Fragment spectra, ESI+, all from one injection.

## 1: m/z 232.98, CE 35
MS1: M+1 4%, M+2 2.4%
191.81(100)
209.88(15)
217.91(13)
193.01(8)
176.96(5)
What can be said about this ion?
Likely inorganic or metal-containing ion. This scan alone may not settle the call. Elutes at 683 s.

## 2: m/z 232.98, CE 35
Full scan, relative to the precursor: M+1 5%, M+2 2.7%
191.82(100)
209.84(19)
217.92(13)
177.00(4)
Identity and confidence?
Likely inorganic or metal-containing ion. This scan alone may not settle the call. Elutes at 671 s.

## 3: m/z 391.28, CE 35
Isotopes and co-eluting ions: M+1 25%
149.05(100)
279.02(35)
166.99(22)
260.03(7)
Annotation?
Best ion formula, uncertain: C24H39O4+. This scan alone may not settle the call. Elutes at 692 s.

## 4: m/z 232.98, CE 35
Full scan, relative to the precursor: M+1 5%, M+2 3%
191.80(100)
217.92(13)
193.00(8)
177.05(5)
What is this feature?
Likely inorganic or metal-containing ion. This scan alone may not settle the call. Elutes at 686 s.

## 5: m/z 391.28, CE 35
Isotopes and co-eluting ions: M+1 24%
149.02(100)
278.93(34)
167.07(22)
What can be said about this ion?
Best ion formula, uncertain: C24H39O4+. Elutes at 687 s.

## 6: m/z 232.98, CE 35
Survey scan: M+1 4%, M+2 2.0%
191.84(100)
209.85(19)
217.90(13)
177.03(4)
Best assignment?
Likely inorganic or metal-containing ion. Elutes at 668 s.

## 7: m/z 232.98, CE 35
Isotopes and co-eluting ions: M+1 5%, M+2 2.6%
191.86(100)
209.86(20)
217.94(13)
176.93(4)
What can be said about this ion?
Likely inorganic or metal-containing ion. This scan alone may not settle the call. Elutes at 673 s.

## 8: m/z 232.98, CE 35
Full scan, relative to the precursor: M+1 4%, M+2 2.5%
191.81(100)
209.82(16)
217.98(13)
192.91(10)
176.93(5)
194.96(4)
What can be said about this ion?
Likely inorganic or metal-containing ion. Elutes at 691 s.

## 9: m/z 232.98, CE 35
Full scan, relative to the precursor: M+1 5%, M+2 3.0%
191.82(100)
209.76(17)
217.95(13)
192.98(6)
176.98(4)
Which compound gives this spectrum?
Likely inorganic or metal-containing ion. This scan alone may not settle the call. Elutes at 675 s.

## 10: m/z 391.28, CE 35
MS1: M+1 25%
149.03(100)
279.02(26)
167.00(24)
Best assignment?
Best ion formula, uncertain: C24H39O4+. Elutes at 694 s.

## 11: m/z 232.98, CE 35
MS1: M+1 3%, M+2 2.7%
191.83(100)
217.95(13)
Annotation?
Likely inorganic or metal-containing ion. Elutes at 678 s.

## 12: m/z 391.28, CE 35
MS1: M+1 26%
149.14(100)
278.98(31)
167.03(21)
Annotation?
Best ion formula, uncertain: C24H39O4+. This scan alone may not settle the call. Elutes at 689 s.

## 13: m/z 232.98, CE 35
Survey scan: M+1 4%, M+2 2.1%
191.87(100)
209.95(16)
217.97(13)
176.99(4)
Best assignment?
Likely inorganic or metal-containing ion. Elutes at 681 s.

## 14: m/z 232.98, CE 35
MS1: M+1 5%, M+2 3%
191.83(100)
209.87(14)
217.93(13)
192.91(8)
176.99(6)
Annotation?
Likely inorganic or metal-containing ion. This scan alone may not settle the call. Elutes at 694 s.

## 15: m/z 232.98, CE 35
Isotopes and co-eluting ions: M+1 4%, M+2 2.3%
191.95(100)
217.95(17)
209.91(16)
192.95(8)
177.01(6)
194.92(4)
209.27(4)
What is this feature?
Likely inorganic or metal-containing ion. This scan alone may not settle the call. Elutes at 688 s.

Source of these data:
Listed for the study as a whole: Physcomitrium patens, blank sample
MS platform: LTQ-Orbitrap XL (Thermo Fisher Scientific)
Sample metadata: organism: Physcomitrium patens; tissue: gametophore; strain: Gransden; treatment: 18O treatment
Data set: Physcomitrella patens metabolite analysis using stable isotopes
